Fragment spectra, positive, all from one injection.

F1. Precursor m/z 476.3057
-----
461.812  14
460.288  9
459.274  30
459.140  19
443.307  6
437.095  8
307.245  18
263.209  52
177.116  31 = C11H15NO+•
174.128  7 = C12H16N+
133.086  100 = C6H13O3+
-----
Ion formula probably C20H46NO11+. Eluted at 7.8 min.

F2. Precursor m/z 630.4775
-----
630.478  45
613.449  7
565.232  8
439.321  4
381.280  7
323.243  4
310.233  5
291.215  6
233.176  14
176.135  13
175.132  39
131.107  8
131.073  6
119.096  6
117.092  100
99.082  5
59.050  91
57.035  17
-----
By mass alone: 131.107 C7H15O2+, 59.050 C3H7O+. Eluted at 8.0 min.

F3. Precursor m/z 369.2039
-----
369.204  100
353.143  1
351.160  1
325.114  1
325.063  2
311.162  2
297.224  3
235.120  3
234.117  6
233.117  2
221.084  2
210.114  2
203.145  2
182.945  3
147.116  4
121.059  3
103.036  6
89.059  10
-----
The ion is C21H30NaO4+. This scan alone may not settle the call. Eluted at 8.2 min.

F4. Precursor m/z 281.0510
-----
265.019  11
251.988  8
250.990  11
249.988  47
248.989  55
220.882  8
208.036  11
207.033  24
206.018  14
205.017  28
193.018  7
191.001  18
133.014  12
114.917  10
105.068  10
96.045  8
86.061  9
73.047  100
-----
Reads as siloxane background ion. Eluted at 8.3 min.

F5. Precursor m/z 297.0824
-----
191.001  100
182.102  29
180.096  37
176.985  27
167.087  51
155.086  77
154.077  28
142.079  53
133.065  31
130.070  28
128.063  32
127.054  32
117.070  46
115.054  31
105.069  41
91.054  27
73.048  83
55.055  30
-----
By mass alone: 115.054 C9H7+, 91.054 C7H7+. Often a marker: 91.054 (benzyl or tropylium); isomers are possible. Eluted at 8.3 min.

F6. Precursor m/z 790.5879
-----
790.589  87 = C39H84NO14+ precursor
774.579  8
773.560  20 = C39H81O14+ (loss of NH3)
349.254  12 = C25H33O+
309.223  15
291.216  54 = C15H31O5+
288.153  5
233.174  35 = C12H25O4+
175.134  48 = C9H19O3+
173.119  5
118.096  7
117.091  100 = C6H13O2+
116.078  4
115.076  5 = C6H11O2+
101.097  9
99.080  16 = C6H11O+
59.050  27 = C3H7O+
57.033  5 = C3H5O+
-----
[M+NH4]+ of C39H80O14, probably CC(O)COC(C)COC(C)COC(C)COC(C)COC(C)COC(C)COC(C)COC(C)COC(C)COC(C)COC(C)COC(C)CO. Class: Organooxygen compounds. Eluted at 8.7 min.
Candidates for C39H80O14 [M+NH4]+, with the chance of each: CC(O)COC(C)COC(C)COC(C)COC(C)COC(C)COC(C)COC(C)COC(C)COC(C)COC(C)COC(C)COC(C)CO (0.73) | none of these (0.27)

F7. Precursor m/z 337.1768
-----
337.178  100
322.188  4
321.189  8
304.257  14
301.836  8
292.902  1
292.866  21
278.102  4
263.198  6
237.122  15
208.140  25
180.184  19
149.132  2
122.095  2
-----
The ion is C20H26NaO3+. Another ion of the same compound would help confirm this. Eluted at 8.7 min.

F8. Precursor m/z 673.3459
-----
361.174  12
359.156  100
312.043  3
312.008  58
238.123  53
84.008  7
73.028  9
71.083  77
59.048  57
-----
By mass alone: 84.008 C3H2NO2+, 73.028 C3H5O2+. Eluted at 8.7 min.

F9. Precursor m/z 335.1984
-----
335.197  100 = C21H28NaO2+ precursor
318.369  3
311.666  5
295.163  11
295.100  14
271.203  14
163.014  34
123.080  24 = C8H11O+
100.114  3
89.060  50
-----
Ion formula probably C21H28NaO2+. Eluted at 8.8 min.
Candidates for C21H28O2 [M+Na]+, with the chance of each: dydrogesterone, CC(=O)C1CCC2C3C=CC4=CC(=O)CCC4(C)C3CCC12C (0.13) | none of these (0.87)

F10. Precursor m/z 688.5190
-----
688.521  69 = C34H74NO12+ precursor
639.134  10
570.116  21
511.037  12
407.296  11
336.872  13
292.225  9
235.115  19
233.180  12
175.133  11 = C9H19O3+
131.107  24 = C7H15O2+
117.092  88 = C6H13O2+
115.076  14 = C6H11O2+
102.100  12
101.096  17 = C6H13O+
73.065  18 = C4H9O+
59.050  100 = C3H7O+
55.054  8 = C4H7+
-----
Ion formula probably C34H74NO12+. Eluted at 8.9 min.

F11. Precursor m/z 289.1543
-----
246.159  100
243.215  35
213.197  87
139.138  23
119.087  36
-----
The ion is C12H27NaO4P+. Another ion of the same compound would help confirm this. Some main peaks are unassigned, so the spectrum may be mixed. Eluted at 9.0 min.

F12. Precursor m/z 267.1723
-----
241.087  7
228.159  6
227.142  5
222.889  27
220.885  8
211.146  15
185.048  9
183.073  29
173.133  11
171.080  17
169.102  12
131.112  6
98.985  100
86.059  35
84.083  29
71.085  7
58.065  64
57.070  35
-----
By mass alone: 173.133 C13H17+, 71.085 C5H11+, 58.065 C3H8N+, 57.070 C4H9+. Eluted at 9.0 min.

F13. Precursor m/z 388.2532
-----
357.729  9
357.691  100
342.871  6
327.220  10
310.199  19
309.180  23
168.868  5
133.086  75 = C6H13O3+
60.056  79
-----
Ion formula probably C16H38NO9+. This scan alone may not settle the call. Eluted at 9.1 min.

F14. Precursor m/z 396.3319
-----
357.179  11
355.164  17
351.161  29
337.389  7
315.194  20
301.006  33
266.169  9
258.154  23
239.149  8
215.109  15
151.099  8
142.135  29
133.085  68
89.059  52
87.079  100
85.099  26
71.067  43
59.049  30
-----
Ion formula probably C20H46NO6+. The call may need more than this one scan. Eluted at 9.1 min.

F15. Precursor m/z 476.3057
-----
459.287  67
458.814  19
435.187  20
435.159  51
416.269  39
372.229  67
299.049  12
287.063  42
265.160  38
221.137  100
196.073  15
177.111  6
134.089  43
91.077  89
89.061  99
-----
Ion formula probably C20H46NO11+. This scan alone may not settle the call. Some main peaks are unassigned, so the spectrum may be mixed. Eluted at 9.2 min.

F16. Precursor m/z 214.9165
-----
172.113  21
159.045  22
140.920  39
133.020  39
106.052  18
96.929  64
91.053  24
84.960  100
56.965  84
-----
Reads as inorganic or metal-containing ion. Eluted at 9.2 min.

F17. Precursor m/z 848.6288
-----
848.629  100 = C42H90NO15+ precursor
832.611  8
831.602  11 = C42H87O15+ (loss of NH3)
802.320  5
781.092  5
677.461  5
523.396  5
430.184  5
426.301  6 = C27H40NO3+
407.303  5
367.265  10 = C25H35O2+
289.199  8 = C15H29O5+
234.177  12
233.174  24 = C12H25O4+
231.162  5
175.132  29 = C9H19O3+
117.090  45 = C6H13O2+
59.050  60 = C3H7O+
-----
[M+NH4]+ of C42H86O15, probably CC(O)COC(C)COC(C)COC(C)COC(C)COC(C)COC(C)COC(C)COC(C)COC(C)COC(C)COC(C)COC(C)COC(C)CO. Class: Organooxygen compounds. Eluted at 9.3 min.
Candidates for C42H86O15 [M+NH4]+, with the chance of each: CC(O)COC(C)COC(C)COC(C)COC(C)COC(C)COC(C)COC(C)COC(C)COC(C)COC(C)COC(C)COC(C)COC(C)CO (0.73) | none of these (0.27)

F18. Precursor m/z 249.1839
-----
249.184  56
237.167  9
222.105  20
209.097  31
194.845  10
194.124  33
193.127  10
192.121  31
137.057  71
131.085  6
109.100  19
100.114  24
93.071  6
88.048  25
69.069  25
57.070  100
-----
Ion formula probably C16H25O2+. Some main peaks are unassigned, so the spectrum may be mixed. Eluted at 9.3 min.

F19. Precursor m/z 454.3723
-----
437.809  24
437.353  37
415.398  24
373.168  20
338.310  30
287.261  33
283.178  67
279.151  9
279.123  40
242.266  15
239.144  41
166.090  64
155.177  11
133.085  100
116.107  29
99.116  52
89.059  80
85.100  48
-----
Ion formula probably C23H52NO7+. Eluted at 9.4 min.

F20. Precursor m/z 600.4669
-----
600.466  33 = C30H66NO10+ precursor
583.435  4
556.754  7
505.271  9
409.310  7
291.215  6 = C15H31O5+
233.175  33 = C12H25O4+
217.183  8
193.080  5
175.130  17
160.142  8
118.096  5
117.141  7
117.092  100 = C6H13O2+
115.075  14 = C6H11O2+
101.097  25 = C6H13O+
89.058  6
59.050  93
-----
[M+NH4]+ of C30H62O10; probably Polidocanol, CCCCCCCCCCCCOCCOCCOCCOCCOCCOCCOCCOCCOCCO or a near isomer. This scan alone may not settle the call. Eluted at 9.4 min.
Candidates for C30H62O10 [M+NH4]+, with the chance of each: Polidocanol, CCCCCCCCCCCCOCCOCCOCCOCCOCCOCCOCCOCCOCCO (0.35) | CCCCCCCCOCCOCCOCCOCCOCCOCCOCCOCCOCCOCCCC (0.06) | CCCCCCOCCOCCOCCOCCOCCOCCOCCOCCOCCOCCCCCC (0.03) | none of these (0.56)

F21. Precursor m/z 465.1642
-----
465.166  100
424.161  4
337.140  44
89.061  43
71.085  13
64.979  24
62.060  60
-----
By mass alone: 71.085 C5H11+, 62.060 C2H8NO+. Eluted at 9.5 min.

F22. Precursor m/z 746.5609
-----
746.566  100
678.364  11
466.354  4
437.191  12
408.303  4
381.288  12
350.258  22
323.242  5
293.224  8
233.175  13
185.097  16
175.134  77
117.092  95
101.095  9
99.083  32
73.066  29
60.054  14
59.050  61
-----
Ion formula probably C37H80NO13+. This scan alone may not settle the call. Eluted at 9.5 min.

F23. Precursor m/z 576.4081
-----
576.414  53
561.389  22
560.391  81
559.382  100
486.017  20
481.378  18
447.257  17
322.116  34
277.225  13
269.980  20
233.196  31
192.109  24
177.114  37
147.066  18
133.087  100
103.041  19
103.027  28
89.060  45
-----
Mass differences fit NH3 to 559.382. By mass alone: 89.060 C4H9O2+. Often a marker: 89.060 (polyethylene glycol unit); isomers are possible. Eluted at 9.5 min.

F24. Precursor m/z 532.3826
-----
532.378  44 = C28H54NO8+ precursor
516.360  56
515.356  88 = C28H51O8+ (loss of NH3)
415.105  10
404.233  25
403.232  100 = C20H35O8+ (*c1ccc(OCCOCCOCCOCCOCCOCCOCCO)cc1)
278.222  17
277.214  35 = C18H29O2+ (*CCOCCOc1ccc(C(C)(C)CC(C)(C)C)cc1)
265.162  11
255.142  34 = C10H23O7+
243.228  9
209.116  9 = C12H17O3+
191.106  24 = C12H15O2+
177.112  15
163.109  17
133.086  15
103.039  28 = C4H7O3+
89.059  58
-----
[M+NH4]+ of C28H50O8, probably CC(C)(C)CC(C)(C)c1ccc(OCCOCCOCCOCCOCCOCCOCCO)cc1. Class: Benzene and substituted derivatives. This scan alone may not settle the call. Eluted at 9.5 min.
Candidates for C28H50O8 [M+NH4]+, with the chance of each: CC(C)(C)CC(C)(C)c1ccc(OCCOCCOCCOCCOCCOCCOCCO)cc1 (0.73) | none of these (0.27)

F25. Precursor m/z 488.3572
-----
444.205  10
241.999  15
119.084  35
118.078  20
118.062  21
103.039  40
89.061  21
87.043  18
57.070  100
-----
By mass alone: 103.039 C4H7O3+, 89.061 C4H9O2+, 57.070 C4H9+. Often a marker: 89.061 (polyethylene glycol unit); isomers are possible. Eluted at 9.6 min.

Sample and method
Instrument: 6545 Q-TOF LC/MS
Run type: blank
Study: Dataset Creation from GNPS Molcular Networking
